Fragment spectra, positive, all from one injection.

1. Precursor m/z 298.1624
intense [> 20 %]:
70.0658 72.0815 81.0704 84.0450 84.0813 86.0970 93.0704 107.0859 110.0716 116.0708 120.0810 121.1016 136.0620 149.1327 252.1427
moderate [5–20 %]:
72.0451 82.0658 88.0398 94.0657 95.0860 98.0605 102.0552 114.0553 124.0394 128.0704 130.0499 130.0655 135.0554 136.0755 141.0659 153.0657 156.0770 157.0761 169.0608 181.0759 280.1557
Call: Fragments with one fitting formula: 157.0761 C10H9N2+, 136.0620 C5H6N5+, 130.0655 C9H8N+, 130.0499 C5H8NO3+, 121.1016 C9H13+, 120.0810 C8H10N+, 116.0708 C5H10NO2+, 114.0553 C5H8NO2+, 110.0716 C5H8N3+, 107.0859 C8H11+, 102.0552 C4H8NO2+, 98.0605 C5H8NO+, 95.0860 C7H11+, 94.0657 C6H8N+, 93.0704 C7H9+, 88.0398 C3H6NO2+, 86.0970 C5H12N+, 84.0813 C5H10N+, 84.0450 C4H6NO+, 82.0658 C5H8N+, 81.0704 C6H9+, 72.0815 C4H10N+, 72.0451 C3H6NO+, 70.0658 C4H8N+. Commonly read as 136.0620 (protonated adenine), 120.0810 (phenylalanine immonium), 110.0716 (histidine immonium), though other structures fit. Eluted at 504 s.

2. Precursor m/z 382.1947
intense [> 20 %]:
70.0658 [C4H8N+] 96.0448 [C5H6NO+] 98.0605 [C5H8NO+] 116.0709 [C5H10NO2+] 120.0810 [C8H10N+] 150.0914 [C9H12NO+] 178.0862 [C10H12NO2+] 196.0968 [C10H14NO3+ (loss of C6H15N2NaO3)] 224.0917 [C11H14NO4+ (loss of C5H15N2NaO2)]
moderate [5–20 %]:
72.0814 [C4H10N+] 81.0341 [C5H5O+] 84.0813 [C5H10N+] 86.0970 [C5H12N+] 123.0806 [C8H11O+] 144.0655 [C6H10NO3+] 166.0861 [C9H12NO2+] 182.0812 [C9H12NO3+] 191.1180 [C11H15N2O+ (loss of C5H14NNaO5)] 206.0812 [C11H12NO3+ (loss of C5H17N2NaO3)] 241.1182 [C11H17N2O4+ (loss of C5H12NNaO2)] 249.0869 267.0973 321.1440
faint [≤ 5 %]:
97.0287 109.0287 110.0717 124.0395 125.0235 135.0804 136.0394 148.0759 219.1126 250.0706 252.0723 339.1784 366.1649
Call: C16H29N3NaO6+; most likely C16H29N3O6 as [M+Na]+. No structure assigned. Another ion of the same compound would help confirm this. Confidence 0.76. Eluted at 499 s.

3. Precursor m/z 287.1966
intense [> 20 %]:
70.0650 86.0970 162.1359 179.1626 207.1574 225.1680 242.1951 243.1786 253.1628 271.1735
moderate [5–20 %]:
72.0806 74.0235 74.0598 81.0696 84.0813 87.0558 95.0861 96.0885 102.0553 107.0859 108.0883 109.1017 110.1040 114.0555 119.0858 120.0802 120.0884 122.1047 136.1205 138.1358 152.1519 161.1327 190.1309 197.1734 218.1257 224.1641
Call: Fragments with one fitting formula: 161.1327 C12H17+, 119.0858 C9H11+, 114.0555 C5H8NO2+, 109.1017 C8H13+, 107.0859 C8H11+, 102.0553 C4H8NO2+, 95.0861 C7H11+, 87.0558 C3H7N2O+, 86.0970 C5H12N+, 84.0813 C5H10N+, 81.0696 C6H9+, 74.0598 C3H8NO+, 74.0235 C2H4NO2+, 72.0806 C4H10N+, 70.0650 C4H8N+. Commonly read as 86.0970 (leucine or isoleucine immonium), 70.0650 (proline immonium), though other structures fit. Eluted at 495 s.

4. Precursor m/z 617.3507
intense [> 20 %]:
70.0658 [C4H8N+] 82.0657 [C5H8N+] 84.0813 [C5H10N+] 86.0970 [C5H12N+] 99.0921 [C5H11N2+] 100.0397 [C4H6NO2+] 100.0761 [C5H10NO+] 102.0917 [C5H12NO+] 153.1021 [C8H13N2O+] 154.0861 [C8H12NO2+] 181.0970 [C9H13N2O2+] 199.1077 [C9H15N2O3+] 201.1233 [C9H17N2O3+] 219.1339 [C9H19N2O4+] 301.1395 [C13H21N2O6+] 316.1503 [C13H22N3O6+] 419.2498 [C18H35N4O7+ (loss of C9H14N2O3)]
moderate [5–20 %]:
72.0453 [C3H6NO+] 72.0815 [C4H10N+] 84.0448 [C4H6NO+] 112.0399 [C5H6NO2+] 116.0714 [C5H10NO2+] 119.1181 [C5H15N2O+] 120.0811 [C8H10N+] 130.0506 [C5H8NO3+] 137.1079 [C8H13N2+] 138.0913 [C8H12NO+] 159.0922 [C10H11N2+] 165.1022 [C9H13N2O+] 166.0861 [C9H12NO2+] 168.1012 183.1128 [C9H15N2O2+] 184.0963 [C9H14NO3+] 283.1285 [C11H17N5O4+•] 399.2238 501.2523
Call: [M+H]+ of C27H48N6O10; a weak lead is O=C1CCC(=O)N(O)CCCCCNC(=O)CCC(=O)N(O)CCCCCN(O)C(=O)CCC(=O)N(O)CCCCCN1 or something close to it. Confidence 0.52. Eluted at 506 s.

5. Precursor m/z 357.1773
intense [> 20 %]:
70.0658 [C4H8N+] 72.0815 [C4H10N+] 84.0450 [C4H6NO+] 84.0814 [C5H10N+] 86.0970 [C5H12N+] 116.0708 [C5H10NO2+] 130.0501 [C5H8NO3+] 141.1022 [C7H13N2O+] 147.0764 [C5H11N2O3+] 211.1078 [C10H15N2O3+ (loss of C5H10N2O3)]
moderate [5–20 %]:
74.0607 [C3H8NO+] 81.0707 [C6H9+] 85.0402 [C3H5N2O+] 88.0400 [C3H6NO2+] 98.0605 [C5H8NO+] 101.0714 [C4H9N2O+] 102.0553 [C4H8NO2+] 110.0717 [C5H8N3+] 113.1078 [C6H13N2+] 114.0552 [C5H8NO2+] 120.0810 [C8H10N+] 124.0756 [C7H10NO+] 126.0916 [C7H12NO+] 129.1025 [C6H13N2O+] 130.0650 [C9H8N+] 130.0859 [C6H12NO2+] 132.0811 [C9H10N+] 143.0638 143.1177 [C7H15N2O+] 159.0924 [C10H11N2+ (loss of C5H14N2O6)] 169.0966 [C8H13N2O2+ (loss of C7H12N2O4)] 170.0597 [C11H8NO+ (loss of C4H17N3O5)] 201.1234 [C9H17N2O3+ (loss of C6H8N2O3)] 223.1187 228.1350 [C10H18N3O3+ (loss of C5H7NO3)] 339.1972
Call: C15H25N4O6+; most likely C15H24N4O6 as [M+H]+. No structure assigned. This scan alone may not settle the call. Confidence 0.82. Eluted at 491 s.

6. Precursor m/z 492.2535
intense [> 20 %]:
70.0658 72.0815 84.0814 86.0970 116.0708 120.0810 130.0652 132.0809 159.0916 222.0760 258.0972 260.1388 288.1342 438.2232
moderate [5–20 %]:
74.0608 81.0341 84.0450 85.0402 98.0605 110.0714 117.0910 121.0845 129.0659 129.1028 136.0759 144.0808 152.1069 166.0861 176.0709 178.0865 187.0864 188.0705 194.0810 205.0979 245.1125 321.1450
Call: Losses from the precursor: 3 H2O to 438.2232. Fragments with one fitting formula: 159.0916 C10H11N2+, 152.1069 C9H14NO+, 144.0808 C10H10N+, 136.0759 C8H10NO+, 132.0809 C9H10N+, 130.0652 C9H8N+, 129.1028 C6H13N2O+, 129.0659 C5H9N2O2+, 120.0810 C8H10N+, 117.0910 C6H13O2+, 116.0708 C5H10NO2+, 110.0714 C5H8N3+, 98.0605 C5H8NO+, 86.0970 C5H12N+, 85.0402 C3H5N2O+, 84.0814 C5H10N+, 84.0450 C4H6NO+, 81.0341 C5H5O+, 74.0608 C3H8NO+, 72.0815 C4H10N+, 70.0658 C4H8N+. Commonly read as 159.0916 (tryptophan immonium), 130.0652 (indole methylene), 120.0810 (phenylalanine immonium), though other structures fit. Eluted at 506 s.

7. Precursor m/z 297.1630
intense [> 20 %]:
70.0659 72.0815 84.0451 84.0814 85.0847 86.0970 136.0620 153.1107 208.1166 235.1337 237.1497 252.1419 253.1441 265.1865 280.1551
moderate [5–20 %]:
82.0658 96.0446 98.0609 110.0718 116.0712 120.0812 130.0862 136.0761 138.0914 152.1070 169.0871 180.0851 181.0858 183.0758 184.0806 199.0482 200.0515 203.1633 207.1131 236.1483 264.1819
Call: Losses from the precursor: CH3NO to 252.1419. Fragments with one fitting formula: 152.1070 C9H14NO+, 138.0914 C8H12NO+, 136.0761 C8H10NO+, 130.0862 C6H12NO2+, 120.0812 C8H10N+, 116.0712 C5H10NO2+, 96.0446 C5H6NO+, 86.0970 C5H12N+, 84.0814 C5H10N+, 84.0451 C4H6NO+, 82.0658 C5H8N+. Commonly read as 120.0812 (phenylalanine immonium), 86.0970 (leucine or isoleucine immonium), 84.0814 (lysine or pipecolate immonium), though other structures fit. Eluted at 501 s.

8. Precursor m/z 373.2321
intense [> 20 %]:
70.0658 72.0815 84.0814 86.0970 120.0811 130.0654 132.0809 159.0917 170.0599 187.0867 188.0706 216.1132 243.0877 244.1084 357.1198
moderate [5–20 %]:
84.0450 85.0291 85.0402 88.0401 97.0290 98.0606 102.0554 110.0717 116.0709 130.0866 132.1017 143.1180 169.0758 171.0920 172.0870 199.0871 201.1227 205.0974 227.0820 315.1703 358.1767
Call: Fragments with one fitting formula: 172.0870 C10H10N3+, 171.0920 C11H11N2+, 159.0917 C10H11N2+, 143.1180 C7H15N2O+, 132.0809 C9H10N+, 130.0866 C6H12NO2+, 130.0654 C9H8N+, 120.0811 C8H10N+, 116.0709 C5H10NO2+, 110.0717 C5H8N3+, 102.0554 C4H8NO2+, 98.0606 C5H8NO+, 97.0290 C5H5O2+, 86.0970 C5H12N+, 85.0402 C3H5N2O+, 85.0291 C4H5O2+, 84.0814 C5H10N+, 84.0450 C4H6NO+, 72.0815 C4H10N+, 70.0658 C4H8N+. Commonly read as 159.0917 (tryptophan immonium), 130.0654 (indole methylene), 120.0811 (phenylalanine immonium), though other structures fit. Candidate ion formulas, none certain: C18H33N2O6+ (score 0.12, explains 77%). Eluted at 500 s.

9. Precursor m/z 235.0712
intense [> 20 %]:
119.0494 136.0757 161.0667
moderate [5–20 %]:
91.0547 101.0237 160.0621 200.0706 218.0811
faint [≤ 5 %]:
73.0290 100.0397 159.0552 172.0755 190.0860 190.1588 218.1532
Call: Fragments with one fitting formula: 160.0621 C7H6N5+, 136.0757 C8H10NO+, 101.0237 C4H5O3+, 91.0547 C7H7+. Commonly read as 136.0757 (tyrosine immonium), 91.0547 (benzyl or tropylium), though other structures fit. Eluted at 506 s.

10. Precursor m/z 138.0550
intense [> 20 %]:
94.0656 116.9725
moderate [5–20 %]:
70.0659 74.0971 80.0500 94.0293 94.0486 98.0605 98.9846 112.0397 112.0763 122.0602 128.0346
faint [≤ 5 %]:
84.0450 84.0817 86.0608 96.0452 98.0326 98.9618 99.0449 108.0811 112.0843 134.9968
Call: Ion formula C7H8NO2+; adduct and structure open. Some main peaks are unassigned, so the spectrum may be mixed. Eluted at 492 s.

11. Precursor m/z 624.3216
intense [> 20 %]:
70.0659 [C4H8N+] 624.3249 [C27H47N5NaO10+ precursor]
moderate [5–20 %]:
72.0815 [C4H10N+] 84.0814 [C5H10N+] 86.0970 [C5H12N+] 106.0630 [C5H9NNa+] 120.0809 [C8H10N+] 124.0735 [C5H11NNaO+] 169.1337 [C9H17N2O+] 223.1058 [C9H16N2NaO3+] 224.0894 [C9H15NNaO4+] 323.2054 [C14H28N4NaO3+] 324.1866 423.2220 424.2045 [C15H30N5O9+] 524.3086 [C25H42N5O7+ (loss of C2H5NaO3)]
faint [≤ 5 %]:
71.0693 84.0450 [C4H6NO+] 102.0554 [C4H8NO2+] 110.0715 [C5H8N3+] 116.0709 [C5H10NO2+] 121.0846 123.0056 [C4H4NaO3+] 123.0897 [C5H12N2Na+] 129.1030 [C6H13N2O+] 136.0755 [C8H10NO+] 166.0861 [C9H12NO2+] 170.1374 197.1284 [C10H17N2O2+] 201.1243 [C9H17N2O3+] 213.0870 [C9H13N2O4+] 262.1198 [C13H16N3O3+] 307.2122 308.2137 [C20H26N3+] 323.1217 [C13H20N2NaO6+] 363.2117 [C14H32N2NaO7+]
Call: [M+Na]+ of C27H47N5O10; a weak lead is O=C1CCC(=O)N(O)CCCCCNC(=O)CCC(=O)N(O)CCCCCOC(=O)CCC(=O)N(O)CCCCCN1 or something close to it. Confidence 0.51. Eluted at 503 s.
Possible structures for C27H47N5O10 [M+Na]+ (probability): O=C1CCC(=O)N(O)CCCCCNC(=O)CCC(=O)N(O)CCCCCOC(=O)CCC(=O)N(O)CCCCCN1 (0.41) | not listed (0.59)

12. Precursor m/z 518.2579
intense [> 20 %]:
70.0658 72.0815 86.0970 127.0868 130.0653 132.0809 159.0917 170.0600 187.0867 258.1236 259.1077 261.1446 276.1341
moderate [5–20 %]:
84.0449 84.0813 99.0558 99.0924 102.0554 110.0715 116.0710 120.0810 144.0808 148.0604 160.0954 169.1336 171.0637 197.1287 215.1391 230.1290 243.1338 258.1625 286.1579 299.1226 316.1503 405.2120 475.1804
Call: Fragments with one fitting formula: 169.1336 C9H17N2O+, 159.0917 C10H11N2+, 144.0808 C10H10N+, 132.0809 C9H10N+, 130.0653 C9H8N+, 127.0868 C6H11N2O+, 120.0810 C8H10N+, 116.0710 C5H10NO2+, 110.0715 C5H8N3+, 102.0554 C4H8NO2+, 99.0924 C5H11N2+, 99.0558 C4H7N2O+, 86.0970 C5H12N+, 84.0813 C5H10N+, 84.0449 C4H6NO+, 72.0815 C4H10N+, 70.0658 C4H8N+. Commonly read as 159.0917 (tryptophan immonium), 130.0653 (indole methylene), 86.0970 (leucine or isoleucine immonium), though other structures fit. Eluted at 490 s.

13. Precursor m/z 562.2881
intense [> 20 %]:
70.0658 [C4H8N+] 86.0970 [C5H12N+] 120.0811 [C8H10N+] 141.1023 [C7H13N2O+] 159.0917 [C10H11N2+] 187.1079 [C8H15N2O3+] 264.1013 [C15H12N4O+•] 272.1757 [C16H22N3O+] 300.1709 [C17H22N3O2+]
moderate [5–20 %]:
71.0692 72.0815 [C4H10N+] 84.0450 [C4H6NO+] 84.0814 [C5H10N+] 87.0559 [C3H7N2O+] 102.0554 [C4H8NO2+] 104.0529 109.0288 [C6H5O2+] 110.0715 [C5H8N3+] 113.1077 [C6H13N2+] 116.0709 [C5H10NO2+] 121.0843 130.0652 [C9H8N+] 132.0810 [C9H10N+] 136.0758 [C8H10NO+] 150.0584 170.0600 [C11H8NO+] 187.0871 [C11H11N2O+] 188.1112 205.0639 227.1546 [C15H19N2+] 230.0480 247.0752 [C17H11O2+] 284.1021 414.2119 415.1972 [C21H27N4O5+ (loss of C6H13NO3)]
faint [≤ 5 %]:
74.0606 [C3H8NO+]
Call: C27H40N5O8+; most likely C27H39N5O8 as [M+H]+. No structure assigned. This scan alone may not settle the call. Confidence 0.71. Eluted at 495 s.

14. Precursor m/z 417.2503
intense [> 20 %]:
70.0659 [C4H8N+] 72.0815 [C4H10N+] 84.0450 [C4H6NO+] 84.0813 [C5H10N+] 86.0970 [C5H12N+] 99.0920 [C5H11N2+] 110.0716 [C5H8N3+] 116.0708 [C5H10NO2+] 120.0811 [C8H10N+] 127.0867 [C6H11N2O+] 128.0903 132.0808 [C9H10N+] 141.1021 [C7H13N2O+] 143.0815 [C6H11N2O2+] 144.1019 [C7H14NO2+] 159.0916 [C10H11N2+] 160.0953 185.0379 187.0866 [C11H11N2O+] 188.0902 243.0434 256.0682 259.1634 287.1586
moderate [5–20 %]:
73.0847 87.1004 97.0765 [C5H9N2+] 98.0605 [C5H8NO+] 130.0651 [C9H8N+] 133.0844 144.0656 [C6H10NO3+] 151.0501 [C7H7N2O2+] 258.1604 [C15H20N3O+ (loss of C7H13NO3)] 286.1548 [C16H20N3O2+ (loss of C6H13NO2)] 302.1572 319.1848
Call: Best ion formula, uncertain: C22H33N4O4+. This spectrum alone may not be enough to confirm it. Confidence 0.55. Eluted at 503 s.
Possible structures for C22H32N4O4 [M+H]+ (probability): CCC(C)C(NC(=O)C(NC(=O)C(N)Cc1c[nH]c2ccccc12)C(C)C)C(=O)O (0.20) | CC(C)CC(NC(=O)C(NC(=O)C(N)Cc1c[nH]c2ccccc12)C(C)C)C(=O)O (0.09) | not listed (0.71)

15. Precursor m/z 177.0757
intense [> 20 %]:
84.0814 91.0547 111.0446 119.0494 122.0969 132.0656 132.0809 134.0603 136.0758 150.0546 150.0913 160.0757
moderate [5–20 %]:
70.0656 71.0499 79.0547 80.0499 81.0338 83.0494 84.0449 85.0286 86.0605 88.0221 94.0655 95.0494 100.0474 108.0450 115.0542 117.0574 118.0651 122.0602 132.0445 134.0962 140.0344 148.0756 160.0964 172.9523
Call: Fragments with one fitting formula: 132.0656 C5H10NO3+, 122.0969 C8H12N+, 122.0602 C7H8NO+, 111.0446 C6H7O2+, 108.0450 C6H6NO+, 94.0655 C6H8N+, 91.0547 C7H7+, 86.0605 C4H8NO+, 85.0286 C4H5O2+, 84.0814 C5H10N+, 84.0449 C4H6NO+, 83.0494 C5H7O+, 80.0499 C5H6N+, 79.0547 C6H7+, 70.0656 C4H8N+. Commonly read as 91.0547 (benzyl or tropylium), 84.0814 (lysine or pipecolate immonium), 70.0656 (proline immonium), though other structures fit. Eluted at 493 s.

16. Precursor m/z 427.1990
intense [> 20 %]:
70.0658 [C4H8N+] 72.0815 [C4H10N+] 86.0970 [C5H12N+] 116.0708 [C5H10NO2+] 120.0810 [C8H10N+] 150.0776
moderate [5–20 %]:
84.0451 [C4H6NO+] 84.0814 [C5H10N+] 109.0287 [C6H5O2+] 110.0716 [C5H8N3+] 128.0705 [C6H10NO2+] 130.0651 [C9H8N+] 136.0758 [C8H10NO+] 159.0654 [C7H11O4+] 172.0761 [C11H10NO+] 200.0705 [C12H10NO2+] 217.0974 [C12H13N2O2+] 245.0918 [C13H13N2O3+ (loss of C9H14N2O2)] 262.1185 [C13H16N3O3+ (loss of C9H11NO2)] 264.1422 280.1289 [C13H18N3O4+ (loss of C9H9NO)] 314.1090 340.1943
faint [≤ 5 %]:
71.0690 82.0658 [C5H8N+] 102.0553 [C4H8NO2+] 129.1023 [C6H13N2O+] 152.0702 [C8H10NO2+] 166.0864 [C9H12NO2+] 175.0862 [C10H11N2O+] 246.0761 [C13H12NO4+ (loss of C9H15N3O)] 252.1413 263.1392 [C14H19N2O3+ (loss of C8H8N2O2)] 295.1150 298.1479 322.1816 [C21H24NO2+ (loss of CH3N3O3)]
Call: Best ion formula, uncertain: C22H27N4O5+. This scan alone may not settle the call. Confidence 0.71. Eluted at 494 s.

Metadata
Source: Streptomyces clavuligerus
Acquired on: Q Exactive
Sample: extract: methanol; genotype: nocE overexpression
Study: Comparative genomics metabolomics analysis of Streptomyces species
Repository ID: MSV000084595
